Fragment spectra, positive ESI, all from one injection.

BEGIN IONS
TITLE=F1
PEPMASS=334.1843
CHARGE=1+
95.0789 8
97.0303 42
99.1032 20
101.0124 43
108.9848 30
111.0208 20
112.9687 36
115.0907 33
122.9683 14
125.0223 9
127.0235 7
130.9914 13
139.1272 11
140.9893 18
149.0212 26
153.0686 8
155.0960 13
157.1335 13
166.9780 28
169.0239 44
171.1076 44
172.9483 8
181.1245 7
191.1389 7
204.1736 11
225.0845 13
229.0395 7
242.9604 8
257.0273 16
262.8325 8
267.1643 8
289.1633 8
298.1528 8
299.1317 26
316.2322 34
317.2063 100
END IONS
By mass alone: 157.1335 C8H17N2O+. Formula: undetermined. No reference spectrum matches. Elutes at 1.3 min.

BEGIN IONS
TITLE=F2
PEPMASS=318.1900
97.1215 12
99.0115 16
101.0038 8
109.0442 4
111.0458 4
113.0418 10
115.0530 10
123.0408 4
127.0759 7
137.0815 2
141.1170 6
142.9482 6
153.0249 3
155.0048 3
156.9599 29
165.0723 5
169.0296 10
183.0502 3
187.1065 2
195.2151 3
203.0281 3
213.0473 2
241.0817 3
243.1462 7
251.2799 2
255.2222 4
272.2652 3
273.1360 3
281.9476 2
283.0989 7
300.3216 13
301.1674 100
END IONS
Ion formula probably C15H28NO6+. This scan alone may not settle the call. Elutes at 1.3 min.

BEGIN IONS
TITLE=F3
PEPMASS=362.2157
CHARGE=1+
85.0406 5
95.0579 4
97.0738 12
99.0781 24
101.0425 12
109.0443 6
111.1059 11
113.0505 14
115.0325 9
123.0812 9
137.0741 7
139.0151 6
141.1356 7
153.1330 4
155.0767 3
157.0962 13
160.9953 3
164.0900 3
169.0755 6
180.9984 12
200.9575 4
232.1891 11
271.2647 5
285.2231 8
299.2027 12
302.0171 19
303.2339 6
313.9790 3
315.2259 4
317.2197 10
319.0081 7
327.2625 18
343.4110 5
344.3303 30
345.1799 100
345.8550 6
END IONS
The ion is C17H32NO7+. This scan alone may not settle the call. Much of the strong signal is not assigned to this ion. Elutes at 1.6 min.

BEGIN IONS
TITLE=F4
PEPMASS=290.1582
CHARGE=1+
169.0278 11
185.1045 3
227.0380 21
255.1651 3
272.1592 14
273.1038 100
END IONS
The ion is C13H24NO6+. This scan alone may not settle the call. Much of the strong signal is not assigned to this ion. Elutes at 1.7 min.

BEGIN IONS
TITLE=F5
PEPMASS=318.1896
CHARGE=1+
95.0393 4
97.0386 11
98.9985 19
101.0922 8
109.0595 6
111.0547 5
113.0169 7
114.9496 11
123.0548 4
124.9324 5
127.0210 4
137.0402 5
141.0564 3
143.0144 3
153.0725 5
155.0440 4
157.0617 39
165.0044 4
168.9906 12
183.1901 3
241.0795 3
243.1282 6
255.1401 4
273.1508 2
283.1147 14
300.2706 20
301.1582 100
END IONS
The ion is C15H28NO6+. This scan alone may not settle the call. Much of the strong signal is not assigned to this ion. Elutes at 1.8 min.

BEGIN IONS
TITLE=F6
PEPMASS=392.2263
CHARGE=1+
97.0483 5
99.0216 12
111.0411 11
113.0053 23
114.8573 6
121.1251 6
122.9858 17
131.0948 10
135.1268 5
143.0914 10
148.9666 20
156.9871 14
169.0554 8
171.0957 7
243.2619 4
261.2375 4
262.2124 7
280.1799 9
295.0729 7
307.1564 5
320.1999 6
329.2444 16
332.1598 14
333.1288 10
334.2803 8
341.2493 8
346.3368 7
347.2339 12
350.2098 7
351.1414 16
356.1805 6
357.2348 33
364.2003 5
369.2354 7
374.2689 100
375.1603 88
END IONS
Ion formula probably C19H30N5O4+. This scan alone may not settle the call. Much of the strong signal is not assigned to this ion. Elutes at 1.9 min.

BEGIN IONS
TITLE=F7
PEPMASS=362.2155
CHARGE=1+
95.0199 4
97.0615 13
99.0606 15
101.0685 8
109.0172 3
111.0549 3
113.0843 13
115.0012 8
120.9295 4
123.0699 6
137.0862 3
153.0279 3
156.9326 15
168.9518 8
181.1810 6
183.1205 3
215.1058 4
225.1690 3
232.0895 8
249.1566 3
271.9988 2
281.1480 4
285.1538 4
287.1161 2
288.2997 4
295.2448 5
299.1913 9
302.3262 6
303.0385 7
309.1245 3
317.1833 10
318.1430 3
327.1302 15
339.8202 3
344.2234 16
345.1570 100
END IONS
The ion is C17H32NO7+. This scan alone may not settle the call. Much of the strong signal is not assigned to this ion. Elutes at 2.0 min.

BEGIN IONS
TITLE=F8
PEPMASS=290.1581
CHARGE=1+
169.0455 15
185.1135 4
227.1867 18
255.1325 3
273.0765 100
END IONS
The ion is C13H24NO6+. This scan alone may not settle the call. Much of the strong signal is not assigned to this ion. Elutes at 2.0 min.

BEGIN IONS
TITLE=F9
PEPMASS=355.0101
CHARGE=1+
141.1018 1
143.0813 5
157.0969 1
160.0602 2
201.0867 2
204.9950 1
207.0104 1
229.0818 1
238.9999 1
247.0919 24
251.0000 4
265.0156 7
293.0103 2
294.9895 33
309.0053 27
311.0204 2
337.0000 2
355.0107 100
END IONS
Neutral losses: CH2O2 to 309.0053, C2H4O2 to 294.9895. By mass alone: 143.0813 C6H11N2O2+. Formula: undetermined. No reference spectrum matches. Elutes at 2.1 min.

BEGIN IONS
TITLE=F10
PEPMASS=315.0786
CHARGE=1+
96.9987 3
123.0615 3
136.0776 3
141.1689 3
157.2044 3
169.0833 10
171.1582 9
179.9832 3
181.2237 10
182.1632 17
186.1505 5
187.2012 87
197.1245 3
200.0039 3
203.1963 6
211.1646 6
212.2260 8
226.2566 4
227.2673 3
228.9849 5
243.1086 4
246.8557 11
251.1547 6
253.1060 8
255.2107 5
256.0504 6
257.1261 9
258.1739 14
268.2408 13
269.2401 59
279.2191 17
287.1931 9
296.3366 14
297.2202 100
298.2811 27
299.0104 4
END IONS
The ion is C10H16N2NaO8+. Another ion of the same compound would help confirm this. Much of the strong signal is not assigned to this ion. Elutes at 2.1 min.

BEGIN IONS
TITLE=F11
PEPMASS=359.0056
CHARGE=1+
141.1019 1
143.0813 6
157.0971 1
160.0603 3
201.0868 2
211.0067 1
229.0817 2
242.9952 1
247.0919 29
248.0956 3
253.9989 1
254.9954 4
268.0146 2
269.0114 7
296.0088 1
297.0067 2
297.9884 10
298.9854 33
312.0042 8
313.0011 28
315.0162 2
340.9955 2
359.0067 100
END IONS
Neutral losses: CH2O2 to 313.0011, C2H4O2 to 298.9854. By mass alone: 143.0813 C6H11N2O2+. Formula: undetermined. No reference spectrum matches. Elutes at 2.2 min.

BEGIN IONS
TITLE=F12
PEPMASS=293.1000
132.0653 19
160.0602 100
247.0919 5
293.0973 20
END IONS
By mass alone: 160.0602 C6H10NO4+, 132.0653 C5H10NO3+. Formula: undetermined. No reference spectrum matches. Elutes at 2.3 min.

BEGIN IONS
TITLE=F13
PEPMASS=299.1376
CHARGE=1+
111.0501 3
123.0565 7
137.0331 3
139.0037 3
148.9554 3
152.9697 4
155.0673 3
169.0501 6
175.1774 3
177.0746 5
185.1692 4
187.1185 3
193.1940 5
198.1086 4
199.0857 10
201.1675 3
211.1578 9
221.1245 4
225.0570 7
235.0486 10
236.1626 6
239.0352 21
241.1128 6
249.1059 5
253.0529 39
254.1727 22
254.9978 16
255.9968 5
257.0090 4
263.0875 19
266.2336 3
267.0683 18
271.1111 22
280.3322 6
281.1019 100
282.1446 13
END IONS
Ion formula probably C17H19N2O3+. This scan alone may not settle the call. Much of the strong signal is not assigned to this ion. Elutes at 2.4 min.

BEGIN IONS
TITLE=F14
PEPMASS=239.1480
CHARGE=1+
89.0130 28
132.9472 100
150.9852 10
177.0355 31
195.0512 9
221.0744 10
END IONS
The ion is C10H23O6+. This scan alone may not settle the call. Much of the strong signal is not assigned to this ion. Elutes at 2.4 min.

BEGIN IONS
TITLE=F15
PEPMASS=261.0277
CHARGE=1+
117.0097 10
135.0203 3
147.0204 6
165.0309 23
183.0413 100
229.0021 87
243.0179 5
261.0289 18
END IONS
Likely metal adduct ion. (p = 0.72). Elutes at 2.4 min.

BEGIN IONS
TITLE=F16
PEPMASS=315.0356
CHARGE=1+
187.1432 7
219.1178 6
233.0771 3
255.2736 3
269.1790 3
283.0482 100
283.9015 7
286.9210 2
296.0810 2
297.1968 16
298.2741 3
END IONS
Likely inorganic or metal-containing ion. This scan alone may not settle the call. (p = 0.78). Elutes at 2.5 min.

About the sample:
Organism: Homo sapiens
Mass spectrometer: LTQ Velos ETD
Preparation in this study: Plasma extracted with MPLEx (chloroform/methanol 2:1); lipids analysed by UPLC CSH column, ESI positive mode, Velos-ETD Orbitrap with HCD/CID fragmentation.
Material: blood plasma
Clinical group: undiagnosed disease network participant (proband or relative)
Method: LC-MS/MS lipidomics, positive mode
Data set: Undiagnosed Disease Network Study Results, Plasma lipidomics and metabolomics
